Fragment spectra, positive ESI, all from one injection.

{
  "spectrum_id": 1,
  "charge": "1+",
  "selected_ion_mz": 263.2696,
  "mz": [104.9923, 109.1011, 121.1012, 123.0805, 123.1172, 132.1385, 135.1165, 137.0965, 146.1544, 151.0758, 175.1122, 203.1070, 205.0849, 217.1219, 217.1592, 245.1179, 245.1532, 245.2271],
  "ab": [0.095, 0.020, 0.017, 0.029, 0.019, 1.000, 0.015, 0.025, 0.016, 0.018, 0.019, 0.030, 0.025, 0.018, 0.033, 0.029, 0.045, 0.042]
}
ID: Best ion formula, uncertain: C14H35N2O2+. Confidence 0.74. Observed at 774 s.
Assigned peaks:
  132.1385 C7H18NO+

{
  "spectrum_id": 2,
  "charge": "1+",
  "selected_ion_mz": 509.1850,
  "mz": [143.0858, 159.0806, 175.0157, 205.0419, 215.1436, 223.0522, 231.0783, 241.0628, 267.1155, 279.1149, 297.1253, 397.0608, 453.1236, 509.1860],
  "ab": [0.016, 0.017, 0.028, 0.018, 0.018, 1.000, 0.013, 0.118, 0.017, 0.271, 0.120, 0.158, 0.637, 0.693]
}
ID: Likely metal adduct ion. Confidence 0.66. Observed at 737 s.

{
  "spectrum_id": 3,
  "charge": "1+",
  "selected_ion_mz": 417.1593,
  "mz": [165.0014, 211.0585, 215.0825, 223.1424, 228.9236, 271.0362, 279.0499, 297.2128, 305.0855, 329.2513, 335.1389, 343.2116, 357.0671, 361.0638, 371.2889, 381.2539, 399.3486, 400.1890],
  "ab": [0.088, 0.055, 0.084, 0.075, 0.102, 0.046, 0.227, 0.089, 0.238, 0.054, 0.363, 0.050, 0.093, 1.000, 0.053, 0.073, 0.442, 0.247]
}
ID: Best ion formula, uncertain: C19H31O6P2+. This scan alone may not settle the call. Observed at 777 s.

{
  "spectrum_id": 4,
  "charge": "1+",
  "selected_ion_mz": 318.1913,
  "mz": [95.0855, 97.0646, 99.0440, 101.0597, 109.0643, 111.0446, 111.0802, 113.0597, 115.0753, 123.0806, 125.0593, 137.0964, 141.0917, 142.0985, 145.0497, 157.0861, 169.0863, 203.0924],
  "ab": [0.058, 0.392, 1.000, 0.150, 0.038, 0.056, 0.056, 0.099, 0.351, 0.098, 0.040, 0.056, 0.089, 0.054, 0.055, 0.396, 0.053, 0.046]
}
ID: Ion C15H28NO6+, likely [M+NH4]+ of C15H24O6; structure open. Confidence 0.87. Observed at 766 s.
Possible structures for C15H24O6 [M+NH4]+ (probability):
  CC=COC1C(C2COC(C)(C)O2)OC2OC(C)(C)OC21, p=0.11
  something else, p=0.89
Assigned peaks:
  95.0855 C7H11+
  97.0646 C6H9O+
  99.0440 C5H7O2+
  101.0597 C5H9O2+
  111.0446 C6H7O2+
  111.0802 C7H11O+
  113.0597 C6H9O2+
  115.0753 C6H11O2+
  123.0806 C8H11O+
  137.0964 C9H13O+
  141.0917 C8H13O2+
  145.0497 C6H9O4+
  157.0861 C8H13O3+
  169.0863 C9H13O3+
  203.0924 C9H15O5+

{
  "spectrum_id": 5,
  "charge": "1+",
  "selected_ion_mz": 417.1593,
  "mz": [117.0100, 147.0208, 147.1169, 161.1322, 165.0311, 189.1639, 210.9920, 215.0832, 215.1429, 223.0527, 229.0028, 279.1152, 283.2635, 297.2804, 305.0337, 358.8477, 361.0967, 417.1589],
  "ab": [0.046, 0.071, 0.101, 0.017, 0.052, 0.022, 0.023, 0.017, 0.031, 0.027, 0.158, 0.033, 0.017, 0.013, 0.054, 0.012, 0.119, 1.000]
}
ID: Ion C19H31O6P2+, likely [M+H]+ of C19H30O6P2; structure open. Confidence 0.81. Observed at 777 s.
Possible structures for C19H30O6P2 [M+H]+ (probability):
  CC(C)(C)c1ccc(OP2OCC3(COP(O)OC3)CO2)c(C(C)(C)C)c1, p=0.55
  something else, p=0.45
Assigned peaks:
  147.0208 C5H8O3P+
  147.1169 C11H15+
  161.1322 C12H17+
  189.1639 C14H21+
  210.9920 C5H9O5P2+
  215.0832 C10H16O3P+
  215.1429 C15H19O+
  223.0527 C11H12O3P+
  229.0028 C5H11O6P2+
  279.1152 C15H20O3P+
  305.0337 C11H15O6P2+
  361.0967 C15H23O6P2+ loss of C4H8
  417.1589 precursor

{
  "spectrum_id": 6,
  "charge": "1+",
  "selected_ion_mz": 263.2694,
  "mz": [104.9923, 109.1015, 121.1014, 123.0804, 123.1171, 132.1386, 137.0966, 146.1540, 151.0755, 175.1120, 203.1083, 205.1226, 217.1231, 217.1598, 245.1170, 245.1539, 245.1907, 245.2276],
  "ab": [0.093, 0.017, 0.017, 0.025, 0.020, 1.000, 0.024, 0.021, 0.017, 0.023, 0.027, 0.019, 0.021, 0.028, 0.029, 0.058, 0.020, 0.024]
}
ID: Best ion formula, uncertain: C14H35N2O2+. Confidence 0.74. Observed at 755 s.
Assigned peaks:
  132.1386 C7H18NO+

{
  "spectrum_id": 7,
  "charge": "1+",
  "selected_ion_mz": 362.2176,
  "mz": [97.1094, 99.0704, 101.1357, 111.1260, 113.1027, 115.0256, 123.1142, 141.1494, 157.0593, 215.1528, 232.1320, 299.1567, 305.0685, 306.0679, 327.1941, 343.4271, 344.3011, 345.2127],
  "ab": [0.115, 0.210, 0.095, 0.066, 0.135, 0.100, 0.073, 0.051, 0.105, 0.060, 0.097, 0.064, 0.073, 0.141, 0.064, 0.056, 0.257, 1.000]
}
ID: The ion is C17H32NO7+. This scan alone may not settle the call. Observed at 773 s.

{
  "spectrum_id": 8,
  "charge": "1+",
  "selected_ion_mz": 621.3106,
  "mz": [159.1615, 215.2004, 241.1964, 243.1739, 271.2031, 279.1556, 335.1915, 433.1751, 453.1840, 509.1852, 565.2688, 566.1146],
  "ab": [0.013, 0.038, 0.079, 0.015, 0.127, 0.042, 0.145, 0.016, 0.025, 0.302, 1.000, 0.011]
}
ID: The ion is C33H51O7P2+. This scan alone may not settle the call. Observed at 753 s.

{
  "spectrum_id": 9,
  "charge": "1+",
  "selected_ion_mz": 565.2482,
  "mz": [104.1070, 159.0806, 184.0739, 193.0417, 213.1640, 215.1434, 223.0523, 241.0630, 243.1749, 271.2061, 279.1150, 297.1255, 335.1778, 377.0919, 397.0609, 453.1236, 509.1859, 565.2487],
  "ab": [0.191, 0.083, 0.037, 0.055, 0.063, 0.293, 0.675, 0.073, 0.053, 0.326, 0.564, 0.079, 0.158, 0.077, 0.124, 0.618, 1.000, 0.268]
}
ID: Best ion formula, uncertain: C29H43O7P2+. Confidence 0.58. Observed at 736 s.
Assigned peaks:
  159.0806 C11H11O+
  213.1640 C16H21+
  215.1434 C15H19O+
  223.0523 C11H12O3P+
  241.0630 C11H14O4P+
  243.1749 C17H23O+
  271.2061 C19H27O+
  279.1150 C15H20O3P+
  297.1255 C15H22O4P+
  335.1778 C19H28O3P+
  377.0919 C15H23O7P2+
  397.0609 C17H19O7P2+
  453.1236 C21H27O7P2+
  509.1859 C25H35O7P2+ loss of C4H8
  565.2487 precursor

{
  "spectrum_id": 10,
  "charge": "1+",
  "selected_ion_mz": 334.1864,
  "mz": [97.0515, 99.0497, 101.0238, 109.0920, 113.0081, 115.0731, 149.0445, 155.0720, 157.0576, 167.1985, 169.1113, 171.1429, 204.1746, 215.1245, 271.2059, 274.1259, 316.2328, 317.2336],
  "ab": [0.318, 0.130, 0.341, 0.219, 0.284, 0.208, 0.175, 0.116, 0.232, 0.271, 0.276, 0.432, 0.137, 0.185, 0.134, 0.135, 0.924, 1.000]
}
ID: The ion is C15H28NO7+. This scan alone may not settle the call. Observed at 795 s.

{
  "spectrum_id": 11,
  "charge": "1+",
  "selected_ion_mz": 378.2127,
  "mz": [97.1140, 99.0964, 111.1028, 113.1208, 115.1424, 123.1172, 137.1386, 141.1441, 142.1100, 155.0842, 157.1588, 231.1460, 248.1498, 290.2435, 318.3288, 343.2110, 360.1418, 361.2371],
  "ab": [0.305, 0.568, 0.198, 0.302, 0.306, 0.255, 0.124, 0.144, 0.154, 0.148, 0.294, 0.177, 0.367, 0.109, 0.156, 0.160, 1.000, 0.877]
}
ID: Best ion formula, uncertain: C17H32NO8+. This scan alone may not settle the call. Observed at 753 s.

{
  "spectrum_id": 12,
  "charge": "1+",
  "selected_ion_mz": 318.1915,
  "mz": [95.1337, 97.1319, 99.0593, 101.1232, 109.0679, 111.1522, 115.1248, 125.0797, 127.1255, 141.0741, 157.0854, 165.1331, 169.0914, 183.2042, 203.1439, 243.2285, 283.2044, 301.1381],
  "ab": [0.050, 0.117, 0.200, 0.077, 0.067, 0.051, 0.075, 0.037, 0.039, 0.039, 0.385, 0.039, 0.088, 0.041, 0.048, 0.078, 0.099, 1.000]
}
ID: The ion is C15H28NO6+. This scan alone may not settle the call. Some main peaks are unassigned, so the spectrum may be mixed. Observed at 755 s.

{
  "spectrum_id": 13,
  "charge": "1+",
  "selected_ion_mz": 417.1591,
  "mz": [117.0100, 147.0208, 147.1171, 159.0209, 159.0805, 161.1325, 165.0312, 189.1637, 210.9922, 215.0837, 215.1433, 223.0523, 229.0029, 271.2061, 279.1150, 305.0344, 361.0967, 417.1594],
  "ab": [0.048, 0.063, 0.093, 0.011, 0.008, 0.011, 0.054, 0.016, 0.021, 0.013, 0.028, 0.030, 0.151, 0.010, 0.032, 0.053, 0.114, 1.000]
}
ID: Ion C19H31O6P2+, likely [M+H]+ of C19H30O6P2; structure open. Confidence 0.81. Observed at 766 s.
Possible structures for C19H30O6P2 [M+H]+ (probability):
  CC(C)(C)c1ccc(OP2OCC3(COP(O)OC3)CO2)c(C(C)(C)C)c1, p=0.55
  something else, p=0.45
Assigned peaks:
  147.0208 C5H8O3P+
  147.1171 C11H15+
  159.0209 C6H8O3P+
  159.0805 C11H11O+
  161.1325 C12H17+
  189.1637 C14H21+
  210.9922 C5H9O5P2+
  215.0837 C10H16O3P+
  215.1433 C15H19O+
  223.0523 C11H12O3P+
  229.0029 C5H11O6P2+
  279.1150 C15H20O3P+
  305.0344 C11H15O6P2+
  361.0967 C15H23O6P2+ loss of C4H8
  417.1594 precursor

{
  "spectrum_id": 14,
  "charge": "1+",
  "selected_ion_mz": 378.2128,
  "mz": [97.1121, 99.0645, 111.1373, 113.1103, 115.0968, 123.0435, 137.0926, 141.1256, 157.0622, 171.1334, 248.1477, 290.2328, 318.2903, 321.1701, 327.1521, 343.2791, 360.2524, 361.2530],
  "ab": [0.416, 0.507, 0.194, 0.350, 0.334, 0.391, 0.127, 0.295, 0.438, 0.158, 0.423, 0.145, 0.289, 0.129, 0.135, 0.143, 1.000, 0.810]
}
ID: Best ion formula, uncertain: C17H32NO8+. This scan alone may not settle the call. Observed at 786 s.

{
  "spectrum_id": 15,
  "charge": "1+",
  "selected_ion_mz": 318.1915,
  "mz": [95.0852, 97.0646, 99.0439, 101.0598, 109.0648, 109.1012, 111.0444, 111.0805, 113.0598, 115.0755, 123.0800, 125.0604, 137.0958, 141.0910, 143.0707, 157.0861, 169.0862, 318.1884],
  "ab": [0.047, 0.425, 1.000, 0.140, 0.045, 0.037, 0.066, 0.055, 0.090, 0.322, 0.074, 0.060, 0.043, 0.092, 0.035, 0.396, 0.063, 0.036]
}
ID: Ion C15H28NO6+, likely [M+NH4]+ of C15H24O6; structure open. Confidence 0.87. Observed at 754 s.
Possible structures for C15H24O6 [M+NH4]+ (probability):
  CC=COC1C(C2COC(C)(C)O2)OC2OC(C)(C)OC21, p=0.11
  something else, p=0.89
Assigned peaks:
  95.0852 C7H11+
  97.0646 C6H9O+
  99.0439 C5H7O2+
  101.0598 C5H9O2+
  109.0648 C7H9O+
  111.0444 C6H7O2+
  111.0805 C7H11O+
  113.0598 C6H9O2+
  115.0755 C6H11O2+
  123.0800 C8H11O+
  125.0604 C7H9O2+
  137.0958 C9H13O+
  141.0910 C8H13O2+
  157.0861 C8H13O3+
  169.0862 C9H13O3+
  318.1884 precursor

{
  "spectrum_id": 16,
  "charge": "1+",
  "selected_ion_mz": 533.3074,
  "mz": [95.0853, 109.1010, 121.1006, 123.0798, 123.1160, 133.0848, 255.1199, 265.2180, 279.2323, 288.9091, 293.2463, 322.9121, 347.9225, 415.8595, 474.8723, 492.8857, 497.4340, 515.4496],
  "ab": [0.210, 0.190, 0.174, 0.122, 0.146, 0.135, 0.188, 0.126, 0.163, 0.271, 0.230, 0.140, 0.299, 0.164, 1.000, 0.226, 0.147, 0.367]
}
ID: Fragments with one fitting formula: 121.1006 C9H13+, 109.1010 C8H13+, 95.0853 C7H11+. No confident formula. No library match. Observed at 770 s.

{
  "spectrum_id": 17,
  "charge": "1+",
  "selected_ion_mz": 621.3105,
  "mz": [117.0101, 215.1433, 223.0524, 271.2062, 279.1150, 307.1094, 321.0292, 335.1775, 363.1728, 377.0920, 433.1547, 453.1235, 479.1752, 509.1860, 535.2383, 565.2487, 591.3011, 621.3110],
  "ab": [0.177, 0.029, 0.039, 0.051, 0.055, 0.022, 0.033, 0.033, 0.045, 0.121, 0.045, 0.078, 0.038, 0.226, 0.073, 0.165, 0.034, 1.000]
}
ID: [M+H]+ of C33H50O7P2; best candidate, uncertain: CC(C)(C)c1ccc(OP2OCC3(CO2)COP(=O)(Oc2ccc(C(C)(C)C)cc2C(C)(C)C)OC3)c(C(C)(C)C)c1. Confidence 0.55. Observed at 786 s.
Possible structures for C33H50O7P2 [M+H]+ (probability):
  CC(C)(C)c1ccc(OP2OCC3(CO2)COP(=O)(Oc2ccc(C(C)(C)C)cc2C(C)(C)C)OC3)c(C(C)(C)C)c1, p=0.55
  something else, p=0.45
Assigned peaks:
  215.1433 C15H19O+
  223.0524 C11H12O3P+
  271.2062 C19H27O+
  279.1150 C15H20O3P+
  307.1094 C16H20O4P+
  321.0292 C11H15O7P2+
  335.1775 C19H28O3P+
  363.1728 C20H28O4P+
  377.0920 C15H23O7P2+
  433.1547 C19H31O7P2+
  453.1235 C21H27O7P2+
  479.1752 C24H33O6P2+
  509.1860 C25H35O7P2+
  535.2383 C28H41O6P2+ loss of C5H10O
  565.2487 C29H43O7P2+ loss of C4H8
  591.3011 C32H49O6P2+ loss of CH2O
  621.3110 precursor

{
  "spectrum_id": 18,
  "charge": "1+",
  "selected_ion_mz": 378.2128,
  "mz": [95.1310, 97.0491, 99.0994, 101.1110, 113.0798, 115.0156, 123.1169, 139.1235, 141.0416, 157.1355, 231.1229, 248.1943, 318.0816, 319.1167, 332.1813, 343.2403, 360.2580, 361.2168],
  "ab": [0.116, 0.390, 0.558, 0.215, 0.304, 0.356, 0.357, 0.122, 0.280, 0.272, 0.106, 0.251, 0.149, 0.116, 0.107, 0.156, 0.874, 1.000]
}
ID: The ion is C17H32NO8+. This scan alone may not settle the call. Observed at 777 s.

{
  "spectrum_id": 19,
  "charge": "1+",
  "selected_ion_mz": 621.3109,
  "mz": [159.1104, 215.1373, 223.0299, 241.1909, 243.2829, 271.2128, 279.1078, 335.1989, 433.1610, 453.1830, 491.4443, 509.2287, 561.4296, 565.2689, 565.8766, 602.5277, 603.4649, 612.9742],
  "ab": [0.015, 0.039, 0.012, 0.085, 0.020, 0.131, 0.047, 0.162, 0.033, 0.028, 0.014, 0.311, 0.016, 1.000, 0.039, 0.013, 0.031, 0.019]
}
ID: The ion is C33H51O7P2+. This scan alone may not settle the call. Some main peaks are unassigned, so the spectrum may be mixed. Observed at 765 s.

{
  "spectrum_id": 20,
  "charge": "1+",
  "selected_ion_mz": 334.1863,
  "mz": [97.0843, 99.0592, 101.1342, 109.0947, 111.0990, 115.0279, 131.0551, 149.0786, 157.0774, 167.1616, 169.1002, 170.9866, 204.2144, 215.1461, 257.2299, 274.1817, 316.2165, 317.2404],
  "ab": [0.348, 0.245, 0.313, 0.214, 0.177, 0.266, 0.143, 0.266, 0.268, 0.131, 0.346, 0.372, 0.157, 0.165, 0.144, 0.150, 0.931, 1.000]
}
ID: The ion is C15H28NO7+. This scan alone may not settle the call. Observed at 788 s.

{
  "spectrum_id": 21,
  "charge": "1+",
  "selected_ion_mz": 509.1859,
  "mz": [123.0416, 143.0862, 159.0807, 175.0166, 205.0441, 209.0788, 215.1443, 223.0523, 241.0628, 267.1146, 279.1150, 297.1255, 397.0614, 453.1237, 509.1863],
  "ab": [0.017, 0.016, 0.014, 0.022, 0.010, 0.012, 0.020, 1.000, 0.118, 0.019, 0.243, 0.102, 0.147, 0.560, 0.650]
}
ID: Likely metal adduct ion. Confidence 0.66. Observed at 750 s.

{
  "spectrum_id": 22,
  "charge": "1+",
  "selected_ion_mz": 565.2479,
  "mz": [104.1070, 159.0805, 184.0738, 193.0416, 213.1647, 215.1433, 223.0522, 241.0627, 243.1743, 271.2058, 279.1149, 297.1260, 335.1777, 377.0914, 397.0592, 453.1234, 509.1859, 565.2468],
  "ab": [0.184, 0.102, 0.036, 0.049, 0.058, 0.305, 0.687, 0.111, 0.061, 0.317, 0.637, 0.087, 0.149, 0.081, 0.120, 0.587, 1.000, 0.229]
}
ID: Best ion formula, uncertain: C29H43O7P2+. Confidence 0.58. Observed at 746 s.
Assigned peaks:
  159.0805 C11H11O+
  213.1647 C16H21+
  215.1433 C15H19O+
  223.0522 C11H12O3P+
  241.0627 C11H14O4P+
  243.1743 C17H23O+
  271.2058 C19H27O+
  279.1149 C15H20O3P+
  297.1260 C15H22O4P+
  335.1777 C19H28O3P+
  377.0914 C15H23O7P2+
  397.0592 C17H19O7P2+
  453.1234 C21H27O7P2+
  509.1859 C25H35O7P2+ loss of C4H8
  565.2468 precursor

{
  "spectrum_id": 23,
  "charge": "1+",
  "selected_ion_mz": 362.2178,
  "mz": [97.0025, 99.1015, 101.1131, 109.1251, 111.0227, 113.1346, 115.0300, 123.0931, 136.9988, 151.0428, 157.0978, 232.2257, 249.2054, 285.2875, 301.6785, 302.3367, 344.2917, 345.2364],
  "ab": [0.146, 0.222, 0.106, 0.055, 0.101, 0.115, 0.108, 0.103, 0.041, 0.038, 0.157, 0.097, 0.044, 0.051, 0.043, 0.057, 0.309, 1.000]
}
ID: The ion is C17H32NO7+. This scan alone may not settle the call. Observed at 795 s.

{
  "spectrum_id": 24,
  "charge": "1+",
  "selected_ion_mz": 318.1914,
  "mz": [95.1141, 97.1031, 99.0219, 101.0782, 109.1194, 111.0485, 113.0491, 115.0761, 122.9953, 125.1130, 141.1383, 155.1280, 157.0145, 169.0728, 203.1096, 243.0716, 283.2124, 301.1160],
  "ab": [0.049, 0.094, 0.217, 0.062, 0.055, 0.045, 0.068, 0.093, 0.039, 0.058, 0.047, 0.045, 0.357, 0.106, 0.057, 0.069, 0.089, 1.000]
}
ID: The ion is C15H28NO6+. This scan alone may not settle the call. Observed at 779 s.

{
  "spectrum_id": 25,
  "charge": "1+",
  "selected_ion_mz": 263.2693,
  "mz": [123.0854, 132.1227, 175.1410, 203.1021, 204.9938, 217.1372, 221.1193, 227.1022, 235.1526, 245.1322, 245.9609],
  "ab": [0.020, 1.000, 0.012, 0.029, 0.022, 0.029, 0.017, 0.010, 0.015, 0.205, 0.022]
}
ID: Best ion formula, uncertain: C14H35N2O2+. This scan alone may not settle the call. Some main peaks are unassigned, so the spectrum may be mixed. Observed at 791 s.

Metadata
Organism or sample type: Homo sapiens
MS platform: LTQ Velos ETD
Preparation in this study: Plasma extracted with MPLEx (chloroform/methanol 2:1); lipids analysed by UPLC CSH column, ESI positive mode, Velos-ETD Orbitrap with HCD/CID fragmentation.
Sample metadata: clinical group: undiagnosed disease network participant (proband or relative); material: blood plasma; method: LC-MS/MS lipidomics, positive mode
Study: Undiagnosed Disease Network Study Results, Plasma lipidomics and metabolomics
